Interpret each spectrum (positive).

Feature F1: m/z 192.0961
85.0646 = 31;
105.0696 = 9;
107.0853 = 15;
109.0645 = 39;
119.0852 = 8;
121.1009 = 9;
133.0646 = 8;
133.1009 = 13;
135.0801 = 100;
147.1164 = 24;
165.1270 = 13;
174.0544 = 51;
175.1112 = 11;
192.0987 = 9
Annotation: Small ions: 147.1164 C11H15+, 133.1009 C10H13+, 119.0852 C9H11+. tR 242 s.

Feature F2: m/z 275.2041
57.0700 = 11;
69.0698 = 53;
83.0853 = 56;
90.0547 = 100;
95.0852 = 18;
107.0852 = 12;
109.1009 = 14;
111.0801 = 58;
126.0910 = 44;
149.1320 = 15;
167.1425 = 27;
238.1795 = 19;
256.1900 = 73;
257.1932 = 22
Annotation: Small ions: 83.0853 C6H11+, 69.0698 C5H9+, 57.0700 C4H9+. tR 270 s.

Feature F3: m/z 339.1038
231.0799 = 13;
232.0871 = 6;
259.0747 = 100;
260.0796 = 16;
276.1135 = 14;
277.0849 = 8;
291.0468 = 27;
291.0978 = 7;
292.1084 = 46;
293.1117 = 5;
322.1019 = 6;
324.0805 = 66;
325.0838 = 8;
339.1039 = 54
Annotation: Ion formula probably C20H19O3S+. tR 285 s.
Assigned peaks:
  339.1039 C20H19O3S+ (precursor)
  324.0805 C19H16O3S+•
  292.1084 C19H16O3+•
  291.0468 C18H11O2S+
  277.0849 C18H13O3+
  276.1135 C19H16O2+•
  259.0747 C18H11O2+
  231.0799 C17H11O+

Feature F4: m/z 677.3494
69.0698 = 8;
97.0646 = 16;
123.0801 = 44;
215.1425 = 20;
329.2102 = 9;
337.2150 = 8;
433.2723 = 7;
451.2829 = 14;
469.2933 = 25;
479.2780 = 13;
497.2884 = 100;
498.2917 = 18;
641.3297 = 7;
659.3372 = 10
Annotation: Precursor loses C6H12O6 to 497.2884. Small ions: 123.0801 C8H11O+, 97.0646 C6H9O+, 69.0698 C5H9+. tR 296 s.

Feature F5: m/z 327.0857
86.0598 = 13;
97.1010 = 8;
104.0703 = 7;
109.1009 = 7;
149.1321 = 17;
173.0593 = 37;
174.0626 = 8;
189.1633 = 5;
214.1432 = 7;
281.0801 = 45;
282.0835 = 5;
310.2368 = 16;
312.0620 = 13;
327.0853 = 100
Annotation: Ion C18H15O6+, likely [M+H]+ of C18H14O6; structure open. tR 267 s.
Assigned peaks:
  327.0853 C18H15O6+ (precursor)
  312.0620 C17H12O6+•
  281.0801 C17H13O4+
  173.0593 C11H9O2+

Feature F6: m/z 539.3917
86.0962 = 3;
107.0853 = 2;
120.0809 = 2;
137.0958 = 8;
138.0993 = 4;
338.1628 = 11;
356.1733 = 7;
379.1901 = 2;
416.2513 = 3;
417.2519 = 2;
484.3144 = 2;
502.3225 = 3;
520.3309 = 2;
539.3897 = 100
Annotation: Small ions: 137.0958 C9H13O+, 120.0809 C8H10N+, 107.0853 C8H11+, 86.0962 C5H12N+. Possible markers: 120.0809 (phenylalanine immonium), 86.0962 (leucine or isoleucine immonium). tR 258 s.

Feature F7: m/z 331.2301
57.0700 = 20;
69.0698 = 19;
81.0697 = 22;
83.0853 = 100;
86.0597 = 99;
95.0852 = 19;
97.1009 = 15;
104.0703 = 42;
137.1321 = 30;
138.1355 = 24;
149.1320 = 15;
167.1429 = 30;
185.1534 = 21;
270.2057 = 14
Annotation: Ion formula probably C17H32NO5+. The selected precursor is its M+1 isotope peak. tR 287 s.

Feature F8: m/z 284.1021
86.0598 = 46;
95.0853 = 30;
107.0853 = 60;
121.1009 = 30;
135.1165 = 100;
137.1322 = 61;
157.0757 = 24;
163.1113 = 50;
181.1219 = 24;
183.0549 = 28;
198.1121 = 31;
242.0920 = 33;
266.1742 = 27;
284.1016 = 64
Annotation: The ion is C15H14N3O3+. A better scan would help confirm this. tR 221 s.

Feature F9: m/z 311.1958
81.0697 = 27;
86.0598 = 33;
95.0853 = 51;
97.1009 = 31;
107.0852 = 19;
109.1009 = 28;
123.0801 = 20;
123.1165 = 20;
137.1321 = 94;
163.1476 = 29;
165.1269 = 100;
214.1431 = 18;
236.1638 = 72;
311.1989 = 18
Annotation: Ion formula probably C16H27N2O4+. tR 273 s.
Assigned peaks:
  311.1989 C16H27N2O4+ (precursor)
  236.1638 C14H22NO2+
  214.1431 C11H20NO3+
  165.1269 C11H17O+
  163.1476 C12H19+
  137.1321 C10H17+
  123.0801 C8H11O+
  109.1009 C8H13+
  107.0852 C8H11+
  97.1009 C7H13+
  95.0853 C7H11+
  86.0598 C4H8NO+
  81.0697 C6H9+

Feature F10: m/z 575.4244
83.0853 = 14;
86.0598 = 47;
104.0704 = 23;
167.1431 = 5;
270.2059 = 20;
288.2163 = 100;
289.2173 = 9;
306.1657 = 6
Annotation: Ion formula probably C30H59N2O8+. tR 231 s.
Assigned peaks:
  288.2163 C15H30NO4+
  270.2059 C15H28NO3+
  167.1431 C11H19O+
  104.0704 C4H10NO2+
  86.0598 C4H8NO+
  83.0853 C6H11+

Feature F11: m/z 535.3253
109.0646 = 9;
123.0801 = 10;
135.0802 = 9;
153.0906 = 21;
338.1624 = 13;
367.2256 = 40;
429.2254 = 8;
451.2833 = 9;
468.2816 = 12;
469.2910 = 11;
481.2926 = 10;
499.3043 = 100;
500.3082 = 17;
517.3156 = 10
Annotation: Ion C30H47O8+, likely [M+H]+ of C30H46O8; structure open. tR 258 s.
Assigned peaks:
  517.3156 C30H45O7+
  499.3043 C30H43O6+
  481.2926 C30H41O5+
  451.2833 C29H39O4+
  153.0906 C9H13O2+
  135.0802 C9H11O+
  123.0801 C8H11O+
  109.0646 C7H9O+

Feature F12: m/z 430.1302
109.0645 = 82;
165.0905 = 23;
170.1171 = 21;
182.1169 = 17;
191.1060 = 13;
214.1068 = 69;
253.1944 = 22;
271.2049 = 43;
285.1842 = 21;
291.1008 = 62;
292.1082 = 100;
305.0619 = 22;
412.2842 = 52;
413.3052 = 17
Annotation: Small ions: 170.1171 C9H16NO2+, 109.0645 C7H9O+. tR 283 s.

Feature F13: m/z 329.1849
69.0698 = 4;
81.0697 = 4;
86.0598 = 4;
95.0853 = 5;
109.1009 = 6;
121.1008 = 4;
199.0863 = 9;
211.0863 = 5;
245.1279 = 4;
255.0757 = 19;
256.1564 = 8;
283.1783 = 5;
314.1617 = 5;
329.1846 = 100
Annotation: Small ions: 109.1009 C8H13+, 95.0853 C7H11+, 86.0598 C4H8NO+, 81.0697 C6H9+, 69.0698 C5H9+. tR 261 s.

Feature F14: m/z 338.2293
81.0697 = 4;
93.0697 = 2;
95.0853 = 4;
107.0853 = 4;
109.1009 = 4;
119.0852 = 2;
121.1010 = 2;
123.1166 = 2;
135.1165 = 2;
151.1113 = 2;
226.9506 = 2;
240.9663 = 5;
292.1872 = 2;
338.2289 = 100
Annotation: Ion C17H33NNaO4+, likely [M+Na]+ of C17H33NO4; structure open. This ion alone may not settle the call. tR 268 s.
Assigned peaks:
  338.2289 C17H33NNaO4+ (precursor)
  292.1872 C15H27NNaO3+
  151.1113 C10H15O+
  135.1165 C10H15+
  119.0852 C9H11+
  109.1009 C8H13+
  107.0853 C8H11+
  95.0853 C7H11+
  93.0697 C7H9+
  81.0697 C6H9+

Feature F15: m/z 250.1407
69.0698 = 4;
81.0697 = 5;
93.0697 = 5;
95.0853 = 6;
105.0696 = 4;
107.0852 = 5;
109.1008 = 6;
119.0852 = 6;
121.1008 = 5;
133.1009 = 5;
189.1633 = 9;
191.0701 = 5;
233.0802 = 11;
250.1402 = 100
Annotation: Ion formula probably C12H21NNaO3+. This ion alone may not settle the call. tR 273 s.
Assigned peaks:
  250.1402 C12H21NNaO3+ (precursor)
  133.1009 C10H13+
  119.0852 C9H11+
  109.1008 C8H13+
  107.0852 C8H11+
  105.0696 C8H9+
  95.0853 C7H11+
  93.0697 C7H9+
  81.0697 C6H9+
  69.0698 C5H9+

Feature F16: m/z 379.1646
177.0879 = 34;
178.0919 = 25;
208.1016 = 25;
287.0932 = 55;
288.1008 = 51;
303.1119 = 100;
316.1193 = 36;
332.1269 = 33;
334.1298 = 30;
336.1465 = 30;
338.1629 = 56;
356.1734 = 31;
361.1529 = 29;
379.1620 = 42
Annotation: Ion C22H23N2O4+, likely [M+H]+ of C22H22N2O4; structure open. tR 262 s.
Assigned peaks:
  379.1620 C22H23N2O4+ (precursor)
  361.1529 C22H21N2O3+
  336.1465 C20H20N2O3+•
  334.1298 C20H18N2O3+•
  332.1269 C21H18NO3+
  316.1193 C20H16N2O2+•
  303.1119 C19H15N2O2+
  288.1008 C19H14NO2+
  287.0932 C19H13NO2+•

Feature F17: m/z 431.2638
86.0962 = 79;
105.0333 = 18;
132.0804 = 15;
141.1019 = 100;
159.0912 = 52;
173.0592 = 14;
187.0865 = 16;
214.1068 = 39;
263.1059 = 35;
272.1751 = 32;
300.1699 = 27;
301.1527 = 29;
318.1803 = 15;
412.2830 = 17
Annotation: Ion C23H35N4O4+, likely [M+H]+ of C23H34N4O4; structure open. tR 229 s.
Assigned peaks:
  318.1803 C17H24N3O3+
  301.1527 C17H21N2O3+
  300.1699 C17H22N3O2+
  272.1751 C16H22N3O+
  214.1068 C10H16NO4+
  187.0865 C11H11N2O+
  173.0592 C11H9O2+
  159.0912 C10H11N2+
  141.1019 C7H13N2O+
  132.0804 C9H10N+
  105.0333 C7H5O+
  86.0962 C5H12N+
Candidates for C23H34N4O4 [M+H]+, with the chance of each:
  CCC(C)C(N)C(=O)NC(Cc1c[nH]c2ccccc12)C(=O)NC(C(=O)O)C(C)CC (6%)
  CCC(C)C(NC(=O)C(Cc1c[nH]c2ccccc12)NC(=O)C(N)CC(C)C)C(=O)O (4%)
  something else (90%)

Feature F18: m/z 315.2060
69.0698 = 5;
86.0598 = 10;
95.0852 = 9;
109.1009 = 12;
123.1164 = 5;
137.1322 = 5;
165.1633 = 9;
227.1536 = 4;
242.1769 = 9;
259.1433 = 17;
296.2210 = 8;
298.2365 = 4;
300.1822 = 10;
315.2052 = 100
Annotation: The ion is C19H27N2O2+. A better scan would help confirm this. tR 271 s.
Assigned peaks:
  315.2052 C19H27N2O2+ (precursor)
  300.1822 C18H24N2O2+•
  259.1433 C15H19N2O2+
  242.1769 C16H22N2+•
  227.1536 C15H19N2+
  165.1633 C12H21+
  137.1322 C10H17+
  109.1009 C8H13+
  95.0852 C7H11+
  86.0598 C4H8NO+
  69.0698 C5H9+

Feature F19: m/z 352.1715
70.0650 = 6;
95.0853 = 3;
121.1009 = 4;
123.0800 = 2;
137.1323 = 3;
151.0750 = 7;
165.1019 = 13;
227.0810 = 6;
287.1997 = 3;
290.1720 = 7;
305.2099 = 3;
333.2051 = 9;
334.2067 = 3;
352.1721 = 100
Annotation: Ion formula probably C16H27NNaO6+. This ion alone may not settle the call. tR 239 s.
Assigned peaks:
  352.1721 C16H27NNaO6+ (precursor)
  290.1720 C15H25NNaO3+
  151.0750 C9H11O2+
  137.1323 C10H17+
  123.0800 C8H11O+
  95.0853 C7H11+
  70.0650 C4H8N+

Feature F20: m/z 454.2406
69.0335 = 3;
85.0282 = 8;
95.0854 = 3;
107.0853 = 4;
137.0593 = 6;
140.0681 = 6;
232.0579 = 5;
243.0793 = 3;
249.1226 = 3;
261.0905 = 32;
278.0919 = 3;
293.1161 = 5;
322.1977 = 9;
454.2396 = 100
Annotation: Precursor loses C5H8O4 to 322.1977. Small ions: 107.0853 C8H11+, 95.0854 C7H11+, 85.0282 C4H5O2+, 69.0335 C4H5O+. tR 244 s.

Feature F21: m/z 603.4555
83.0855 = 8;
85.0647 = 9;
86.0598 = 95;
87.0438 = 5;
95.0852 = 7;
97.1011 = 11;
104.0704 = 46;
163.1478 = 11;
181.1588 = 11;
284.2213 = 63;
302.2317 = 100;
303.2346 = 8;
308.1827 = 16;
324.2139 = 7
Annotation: Ion formula probably C32H63N2O8+. tR 252 s.
Assigned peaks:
  302.2317 C16H32NO4+
  284.2213 C16H30NO3+
  181.1588 C12H21O+
  163.1478 C12H19+
  104.0704 C4H10NO2+
  97.1011 C7H13+
  95.0852 C7H11+
  87.0438 C4H7O2+
  86.0598 C4H8NO+
  85.0647 C5H9O+
  83.0855 C6H11+

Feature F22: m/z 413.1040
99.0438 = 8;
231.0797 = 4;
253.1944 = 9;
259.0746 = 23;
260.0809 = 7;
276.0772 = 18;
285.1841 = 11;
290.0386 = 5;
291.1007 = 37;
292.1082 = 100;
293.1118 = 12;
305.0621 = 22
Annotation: Small ions: 99.0438 C5H7O2+. Tentative formulas, best first: C14H25N2O8S2+ 0.14. tR 282 s.

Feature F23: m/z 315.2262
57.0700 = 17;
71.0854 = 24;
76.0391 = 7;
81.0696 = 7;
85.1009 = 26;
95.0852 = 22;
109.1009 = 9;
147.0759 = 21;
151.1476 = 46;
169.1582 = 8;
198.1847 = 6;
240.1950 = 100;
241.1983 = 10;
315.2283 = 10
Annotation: Ion C16H31N2O4+, likely [M+H]+ of C16H30N2O4; structure open. Class: Carboxylic acids and derivatives. tR 289 s.
Assigned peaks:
  315.2283 C16H31N2O4+ (precursor)
  240.1950 C14H26NO2+
  198.1847 C12H24NO+
  169.1582 C11H21O+
  151.1476 C11H19+
  147.0759 C5H11N2O3+
  109.1009 C8H13+
  95.0852 C7H11+
  85.1009 C6H13+
  81.0696 C6H9+
  76.0391 C2H6NO2+
  71.0854 C5H11+
  57.0700 C4H9+
Candidates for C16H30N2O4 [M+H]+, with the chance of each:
  2-[[2-(dodecanoylamino)acetyl]amino]acetic acid, CCCCCCCCCCCC(=O)NCC(=O)NCC(=O)O (38%)
  something else (62%)

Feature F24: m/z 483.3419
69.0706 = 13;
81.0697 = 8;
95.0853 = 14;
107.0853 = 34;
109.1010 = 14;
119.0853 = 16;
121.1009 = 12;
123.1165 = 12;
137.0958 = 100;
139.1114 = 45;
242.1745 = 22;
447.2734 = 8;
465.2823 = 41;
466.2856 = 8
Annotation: Ion formula probably C26H47N2O6+. This ion alone may not settle the call. tR 282 s.
Assigned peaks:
  242.1745 C13H24NO3+
  139.1114 C9H15O+
  137.0958 C9H13O+
  119.0853 C9H11+
  109.1010 C8H13+
  107.0853 C8H11+
  95.0853 C7H11+
  81.0697 C6H9+
  69.0706 C5H9+

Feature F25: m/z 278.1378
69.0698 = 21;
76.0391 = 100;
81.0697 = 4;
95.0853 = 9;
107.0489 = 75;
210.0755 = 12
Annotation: [M+H]+ of C15H19NO4; best candidate, uncertain: CC(C)=CCOc1ccc(CC(=O)NCC(=O)O)cc1. Class: Carboxylic acids and derivatives. tR 272 s.
Assigned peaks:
  210.0755 C10H12NO4+
  107.0489 C7H7O+
  95.0853 C7H11+
  81.0697 C6H9+
  76.0391 C2H6NO2+
  69.0698 C5H9+
Candidates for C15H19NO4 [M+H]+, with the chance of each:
  CC(C)=CCOc1ccc(CC(=O)NCC(=O)O)cc1 (55%)
  something else (45%)

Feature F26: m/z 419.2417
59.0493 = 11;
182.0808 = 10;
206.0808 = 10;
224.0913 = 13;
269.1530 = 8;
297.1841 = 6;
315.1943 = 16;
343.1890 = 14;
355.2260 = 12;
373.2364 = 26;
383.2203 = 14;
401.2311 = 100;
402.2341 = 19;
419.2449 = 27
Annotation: Ion C24H35O6+, likely [M+H]+ of C24H34O6; structure open. tR 266 s.
Assigned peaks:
  419.2449 C24H35O6+ (precursor)
  401.2311 C24H33O5+
  383.2203 C24H31O4+
  373.2364 C23H33O4+
  355.2260 C23H31O3+
  343.1890 C21H27O4+
  315.1943 C20H27O3+
  297.1841 C20H25O2+
  269.1530 C18H21O2+
  59.0493 C3H7O+
Candidates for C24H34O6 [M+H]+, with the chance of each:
  Terreustoxin C, C=C1CC2C3(C)CCC(=O)C(C)(C)C3C(O)C(O)C2(C)C2C(=O)OC(C)C(=O)C12C (16%)
  something else (84%)

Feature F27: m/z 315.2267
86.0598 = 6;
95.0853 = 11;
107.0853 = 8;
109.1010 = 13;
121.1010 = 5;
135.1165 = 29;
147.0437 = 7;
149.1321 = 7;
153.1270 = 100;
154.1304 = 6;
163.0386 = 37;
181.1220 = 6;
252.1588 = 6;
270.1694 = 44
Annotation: Ion C16H31N2O4+, likely [M+NH4]+ of C16H27NO4; structure open. tR 222 s.
Assigned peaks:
  270.1694 C14H24NO4+
  252.1588 C14H22NO3+
  181.1220 C11H17O2+
  163.0386 C9H7O3+
  153.1270 C10H17O+
  149.1321 C11H17+
  147.0437 C9H7O2+
  135.1165 C10H15+
  109.1010 C8H13+
  107.0853 C8H11+
  95.0853 C7H11+
  86.0598 C4H8NO+

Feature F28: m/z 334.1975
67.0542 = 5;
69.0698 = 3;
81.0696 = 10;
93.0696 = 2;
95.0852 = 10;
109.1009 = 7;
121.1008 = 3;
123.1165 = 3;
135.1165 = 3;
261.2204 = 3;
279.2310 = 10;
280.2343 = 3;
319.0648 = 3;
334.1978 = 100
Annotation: Ion formula probably C17H29NNaO4+. This ion alone may not settle the call. tR 274 s.
Assigned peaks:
  334.1978 C17H29NNaO4+ (precursor)
  135.1165 C10H15+
  109.1009 C8H13+
  95.0852 C7H11+
  93.0696 C7H9+
  81.0696 C6H9+
  69.0698 C5H9+
  67.0542 C5H7+

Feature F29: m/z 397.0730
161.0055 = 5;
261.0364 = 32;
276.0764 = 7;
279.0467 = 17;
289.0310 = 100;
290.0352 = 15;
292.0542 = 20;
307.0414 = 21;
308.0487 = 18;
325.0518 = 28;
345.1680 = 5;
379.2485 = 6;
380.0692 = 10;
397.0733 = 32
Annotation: Tentative formulas, best first: C21H17O6S+ 0.86. Assuming C21H17O6S+: assigned ions: 325.0518 C18H13O4S+, 307.0414 C18H11O3S+, 279.0467 C17H11O2S+, 261.0364 C17H9OS+, 161.0055 C9H5OS+. tR 225 s.

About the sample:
Species: Alternaria
MS platform: Q Exactive
Preparation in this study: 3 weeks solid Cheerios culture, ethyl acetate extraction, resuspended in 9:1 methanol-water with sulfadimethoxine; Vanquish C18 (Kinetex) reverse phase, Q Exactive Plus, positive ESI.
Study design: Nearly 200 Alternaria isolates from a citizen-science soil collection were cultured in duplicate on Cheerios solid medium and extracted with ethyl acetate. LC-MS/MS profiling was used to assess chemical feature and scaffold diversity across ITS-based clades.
Extract: ethyl acetate
Material: fungal culture extract
Method: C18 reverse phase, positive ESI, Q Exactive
Time: 3 weeks
Data set: Chemical and Genetic Fungal Diversity
Keywords: LCMS, ALTERNARIA
